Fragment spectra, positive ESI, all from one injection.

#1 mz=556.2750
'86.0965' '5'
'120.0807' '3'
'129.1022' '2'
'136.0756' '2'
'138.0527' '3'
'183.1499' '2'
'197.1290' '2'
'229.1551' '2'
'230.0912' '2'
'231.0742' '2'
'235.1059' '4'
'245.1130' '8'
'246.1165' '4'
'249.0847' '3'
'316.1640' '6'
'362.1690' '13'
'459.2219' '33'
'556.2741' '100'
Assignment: Tentative composition C26H39N5NaO7+. Estimated probability 0.73. Observed at 136 s.
Fragment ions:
556.2741 precursor
316.1640 C15H23N3NaO3+
246.1165 C6H17N5NaO4+
245.1130 C10H17N2O5+
235.1059 C10H16N2NaO3+
231.0742 C10H12N2NaO3+
230.0912 C10H13N3NaO2+
229.1551 C11H21N2O3+
197.1290 C10H17N2O2+
183.1499 C10H19N2O+
138.0527 C5H9NNaO2+
136.0756 C8H10NO+
129.1022 C6H13N2O+
120.0807 C8H10N+
86.0965 C5H12N+

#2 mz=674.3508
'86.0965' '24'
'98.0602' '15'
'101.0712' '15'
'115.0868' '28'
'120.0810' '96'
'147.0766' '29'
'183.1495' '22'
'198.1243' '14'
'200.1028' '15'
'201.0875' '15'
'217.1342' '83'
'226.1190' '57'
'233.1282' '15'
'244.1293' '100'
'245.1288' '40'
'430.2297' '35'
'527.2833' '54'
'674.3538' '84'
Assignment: [M+H]+ of C32H47N7O9; probably CC(C)C(NC(=O)C(CO)NC(=O)C(CCC(N)=O)NC(=O)C1CCCN1C(=O)C1CCCN1C(=O)C(N)Cc1ccccc1)C(=O)O or a near isomer. Class: Polypeptides. Estimated probability 0.72. Observed at 125 s.
Ranked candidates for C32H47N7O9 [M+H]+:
0.72 CC(C)C(NC(=O)C(CO)NC(=O)C(CCC(N)=O)NC(=O)C1CCCN1C(=O)C1CCCN1C(=O)C(N)Cc1ccccc1)C(=O)O
0.28 something else
Fragment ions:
674.3538 precursor
527.2833 C23H39N6O8+
430.2297 C18H32N5O7+
245.1288 C14H17N2O2+
244.1293 C10H18N3O4+
233.1282 C13H17N2O2+
226.1190 C10H16N3O3+
217.1342 C13H17N2O+
200.1028 C8H14N3O3+
198.1243 C9H16N3O2+
183.1495 C10H19N2O+
147.0766 C5H11N2O3+
120.0810 C8H10N+
115.0868 C5H11N2O+
101.0712 C4H9N2O+
98.0602 C5H8NO+
86.0965 C5H12N+

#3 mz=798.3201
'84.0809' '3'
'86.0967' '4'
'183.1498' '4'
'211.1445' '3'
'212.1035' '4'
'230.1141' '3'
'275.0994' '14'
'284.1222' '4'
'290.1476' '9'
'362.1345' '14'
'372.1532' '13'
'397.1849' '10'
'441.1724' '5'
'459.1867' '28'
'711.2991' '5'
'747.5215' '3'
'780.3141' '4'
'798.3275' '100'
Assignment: By mass alone: 86.0967 C5H12N+, 84.0809 C5H10N+. Observed at 142 s.

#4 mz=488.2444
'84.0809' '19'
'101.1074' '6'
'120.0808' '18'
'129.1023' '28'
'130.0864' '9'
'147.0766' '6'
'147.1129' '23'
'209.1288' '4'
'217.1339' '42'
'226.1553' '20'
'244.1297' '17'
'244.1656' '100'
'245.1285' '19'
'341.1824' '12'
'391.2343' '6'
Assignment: By mass alone: 147.1129 C6H15N2O2+, 147.0766 C5H11N2O3+, 120.0808 C8H10N+, 101.1074 C5H13N2+, 84.0809 C5H10N+. Commonly read as 120.0808 (phenylalanine immonium), 84.0809 (lysine or pipecolate immonium), though other structures fit. Observed at 126 s.

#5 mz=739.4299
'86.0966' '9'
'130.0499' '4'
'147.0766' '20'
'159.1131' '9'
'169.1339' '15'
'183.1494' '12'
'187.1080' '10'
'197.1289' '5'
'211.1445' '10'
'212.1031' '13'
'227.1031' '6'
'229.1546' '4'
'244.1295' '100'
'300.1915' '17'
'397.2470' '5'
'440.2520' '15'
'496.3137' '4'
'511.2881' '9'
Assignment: By mass alone: 169.1339 C9H17N2O+, 159.1131 C7H15N2O2+, 147.0766 C5H11N2O3+, 86.0966 C5H12N+. Observed at 144 s.

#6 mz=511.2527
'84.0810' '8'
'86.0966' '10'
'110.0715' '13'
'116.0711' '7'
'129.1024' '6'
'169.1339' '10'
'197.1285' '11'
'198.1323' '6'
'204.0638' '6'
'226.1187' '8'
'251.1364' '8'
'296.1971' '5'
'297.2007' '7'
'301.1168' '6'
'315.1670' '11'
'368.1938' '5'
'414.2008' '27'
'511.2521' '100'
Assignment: [M+Na]+ of C25H36N4O6; a weak lead is CC(C)CC(N)C(=O)N1CCCC1C(=O)NC(Cc1ccc(O)cc1)C(=O)N1CCCC1C(=O)O or something close to it. Class: Polypeptides. This ion alone may not settle the call. Estimated probability 0.51. Observed at 137 s.
Fragment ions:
511.2521 precursor
368.1938 C19H27N3NaO3+
301.1168 C14H18N2NaO4+
296.1971 C15H26N3O3+
226.1187 C10H16N3O3+
204.0638 C9H11NNaO3+
197.1285 C10H17N2O2+
169.1339 C9H17N2O+
129.1024 C6H13N2O+
116.0711 C5H10NO2+
110.0715 C5H8N3+
86.0966 C5H12N+
84.0810 C5H10N+

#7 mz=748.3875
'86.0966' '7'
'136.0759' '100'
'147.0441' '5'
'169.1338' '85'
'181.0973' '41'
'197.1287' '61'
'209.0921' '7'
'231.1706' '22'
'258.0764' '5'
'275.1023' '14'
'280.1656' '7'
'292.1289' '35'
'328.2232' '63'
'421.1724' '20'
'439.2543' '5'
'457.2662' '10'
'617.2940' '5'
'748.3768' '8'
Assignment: [M+H]+ of C35H53N7O11; a weak lead is CC(C)CC(NC(=O)C(NC(=O)C1CCCN1C(=O)C(CCC(=O)O)NC(=O)C(CCC(N)=O)NC(=O)C(N)Cc1ccc(O)cc1)C(C)C)C(=O)O or something close to it. Class: Carboxylic acids and derivatives. Estimated probability 0.52. Observed at 144 s.
Ranked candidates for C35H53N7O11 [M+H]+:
0.37 CC(C)CC(NC(=O)C(NC(=O)C1CCCN1C(=O)C(CCC(=O)O)NC(=O)C(CCC(N)=O)NC(=O)C(N)Cc1ccc(O)cc1)C(C)C)C(=O)O
0.63 something else
Fragment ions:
292.1289 C14H18N3O4+
280.1656 C14H22N3O3+
275.1023 C14H15N2O4+
231.1706 C11H23N2O3+
209.0921 C10H13N2O3+
197.1287 C10H17N2O2+
181.0973 C9H13N2O2+
169.1338 C9H17N2O+
147.0441 C9H7O2+
136.0759 C8H10NO+
86.0966 C5H12N+

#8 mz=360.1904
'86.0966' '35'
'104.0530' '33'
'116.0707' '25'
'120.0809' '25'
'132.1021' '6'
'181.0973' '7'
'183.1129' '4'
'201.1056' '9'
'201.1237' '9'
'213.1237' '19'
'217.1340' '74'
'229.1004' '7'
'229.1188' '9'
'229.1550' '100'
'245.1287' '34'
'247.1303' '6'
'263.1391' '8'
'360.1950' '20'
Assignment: Tentative composition C19H26N3O4+. This scan alone may not settle the call. Estimated probability 0.65. Observed at 130 s.
Ranked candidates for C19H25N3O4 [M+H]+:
0.46 Pro-Phe-Pro, O=C(NC(Cc1ccccc1)C(=O)N1CCCC1C(=O)O)C1CCCN1
0.05 Phe-Pro-Pro, NC(Cc1ccccc1)C(=O)N1CCCC1C(=O)N1CCCC1C(=O)O
0.49 something else
Fragment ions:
360.1950 precursor
263.1391 C14H19N2O3+ (C5H7NO lost)
245.1287 C14H17N2O2+
229.1550 C11H21N2O3+
229.1188 C10H17N2O4+
229.1004 C18H13+
217.1340 C13H17N2O+
213.1237 C10H17N2O3+
201.1237 C9H17N2O3+
183.1129 C9H15N2O2+
181.0973 C9H13N2O2+
132.1021 C6H14NO2+
120.0809 C8H10N+
116.0707 C5H10NO2+
86.0966 C5H12N+

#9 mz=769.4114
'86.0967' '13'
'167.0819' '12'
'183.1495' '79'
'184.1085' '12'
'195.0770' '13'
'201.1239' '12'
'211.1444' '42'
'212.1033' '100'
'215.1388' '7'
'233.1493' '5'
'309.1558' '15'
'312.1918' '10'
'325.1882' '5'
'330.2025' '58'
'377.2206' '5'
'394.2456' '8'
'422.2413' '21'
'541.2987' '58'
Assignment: By mass alone: 167.0819 C8H11N2O2+, 86.0967 C5H12N+. Observed at 140 s.

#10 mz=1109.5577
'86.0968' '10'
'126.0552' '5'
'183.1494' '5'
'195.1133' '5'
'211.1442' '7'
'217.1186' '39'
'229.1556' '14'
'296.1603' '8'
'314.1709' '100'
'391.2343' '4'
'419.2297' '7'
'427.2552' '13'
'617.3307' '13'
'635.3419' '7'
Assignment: By mass alone: 126.0552 C6H8NO2+, 86.0968 C5H12N+. Observed at 134 s.

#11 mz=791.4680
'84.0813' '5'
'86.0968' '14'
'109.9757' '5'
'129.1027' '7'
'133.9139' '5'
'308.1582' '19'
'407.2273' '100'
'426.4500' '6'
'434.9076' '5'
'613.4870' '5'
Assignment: Tentative composition C36H64N8NaO10+. This ion alone may not settle the call. Estimated probability 0.63. Observed at 118 s.
Fragment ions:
613.4870 C32H62N8NaO2+
129.1027 C6H13N2O+
86.0968 C5H12N+
84.0813 C5H10N+

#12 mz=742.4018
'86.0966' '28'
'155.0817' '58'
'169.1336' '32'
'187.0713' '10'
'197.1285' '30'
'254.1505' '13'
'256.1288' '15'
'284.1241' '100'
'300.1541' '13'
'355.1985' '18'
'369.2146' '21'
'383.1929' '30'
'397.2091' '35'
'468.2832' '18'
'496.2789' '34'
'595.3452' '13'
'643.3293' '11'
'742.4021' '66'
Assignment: [M+H]+ of C33H55N7O12; a weak lead is CCC(C)C(NC(=O)C(CCC(=O)O)NC(=O)CNC(=O)C1CCCN1C(=O)C(N)C(C)C)C(=O)NC(C(=O)NC(CCC(=O)O)C(=O)O)C(C)C or something close to it. Estimated probability 0.55. Observed at 127 s.
Ranked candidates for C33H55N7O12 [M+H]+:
0.55 CCC(C)C(NC(=O)C(CCC(=O)O)NC(=O)CNC(=O)C1CCCN1C(=O)C(N)C(C)C)C(=O)NC(C(=O)NC(CCC(=O)O)C(=O)O)C(C)C
0.03 CC(C)CC(NC(=O)C(CCC(=O)O)NC(=O)CNC(=O)C1CCCN1C(=O)C(N)C(C)C)C(=O)NC(C(=O)NC(CCC(=O)O)C(=O)O)C(C)C (in silico)
0.42 something else
Fragment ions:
742.4021 precursor
643.3293 C28H47N6O11+ (C5H9NO lost)
496.2789 C23H38N5O7+
369.2146 C17H29N4O5+
284.1241 C12H18N3O5+
256.1288 C11H18N3O4+
254.1505 C12H20N3O3+
197.1285 C10H17N2O2+
187.0713 C7H11N2O4+
169.1336 C9H17N2O+
155.0817 C7H11N2O2+
86.0966 C5H12N+

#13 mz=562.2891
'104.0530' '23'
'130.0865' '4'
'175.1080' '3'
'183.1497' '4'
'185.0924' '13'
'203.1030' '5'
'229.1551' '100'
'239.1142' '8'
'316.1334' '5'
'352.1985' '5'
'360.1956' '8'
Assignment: Tentative composition C24H44N5O8S+. Estimated probability 0.53. Observed at 141 s.
Fragment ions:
360.1956 C16H30N3O4S+
316.1334 C13H22N3O4S+
229.1551 C11H21N2O3+
203.1030 C8H15N2O4+
185.0924 C8H13N2O3+
130.0865 C6H12NO2+
104.0530 C4H10NS+

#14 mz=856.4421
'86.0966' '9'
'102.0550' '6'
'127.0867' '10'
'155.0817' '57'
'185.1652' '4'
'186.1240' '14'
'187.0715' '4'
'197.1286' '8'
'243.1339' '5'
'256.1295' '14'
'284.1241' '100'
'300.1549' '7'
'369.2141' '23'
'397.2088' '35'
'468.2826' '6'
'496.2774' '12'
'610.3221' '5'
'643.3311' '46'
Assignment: Likely formula C37H61N9O14 ([M+H]+, ion C37H62N9O14+). Class: Carboxylic acids and derivatives. Estimated probability 0.81. Observed at 128 s.
Fragment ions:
300.1549 C13H22N3O5+
284.1241 C12H18N3O5+
243.1339 C11H19N2O4+
197.1286 C10H17N2O2+
187.0715 C7H11N2O4+
186.1240 C8H16N3O2+
185.1652 C10H21N2O+
155.0817 C7H11N2O2+
127.0867 C6H11N2O+
102.0550 C4H8NO2+
86.0966 C5H12N+

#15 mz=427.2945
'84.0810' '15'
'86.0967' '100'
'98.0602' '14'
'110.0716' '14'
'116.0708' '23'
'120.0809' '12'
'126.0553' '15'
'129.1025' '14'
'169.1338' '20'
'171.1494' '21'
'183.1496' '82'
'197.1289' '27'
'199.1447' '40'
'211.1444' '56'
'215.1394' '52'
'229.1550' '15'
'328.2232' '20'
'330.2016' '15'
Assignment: Likely formula C21H38N4O5 ([M+H]+, ion C21H39N4O5+). Class: Polypeptides. This scan alone may not settle the call. Estimated probability 0.88. Observed at 136 s.
Ranked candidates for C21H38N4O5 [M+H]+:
0.26 CC(C)CC(NC(=O)C(N)C(C)C)C(=O)N1CCCC1C(=O)NC(C(=O)O)C(C)C
0.05 CCC(C)C(NC(=O)C(N)C(C)C)C(=O)N1CCCC1C(=O)NC(C(=O)O)C(C)C (in silico)
0.03 CC(C)CC(N)C(=O)NC(C(=O)N1CCCC1C(=O)NC(C(=O)O)C(C)C)C(C)C (in silico)
0.66 something else
Fragment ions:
330.2016 C15H28N3O5+ (C6H11N lost)
328.2232 C16H30N3O4+ (C5H9NO lost)
229.1550 C11H21N2O3+
215.1394 C10H19N2O3+
211.1444 C11H19N2O2+
199.1447 C10H19N2O2+
197.1289 C10H17N2O2+
183.1496 C10H19N2O+
171.1494 C9H19N2O+
169.1338 C9H17N2O+
129.1025 C6H13N2O+
126.0553 C6H8NO2+
120.0809 C8H10N+
116.0708 C5H10NO2+
110.0716 C5H8N3+
98.0602 C5H8NO+
86.0967 C5H12N+
84.0810 C5H10N+

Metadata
Sample origin: Bacillus subtilis
Mass spectrometer: Q Exactive
Preparation in this study: Extracts of B. subtilis analysed by LC-MS/MS on a Q Exactive; features processed with MZmine2 and Ion Identity Networking.
Genotype: wild type
Project: IIN - Bacillus subtilis delta-SRF
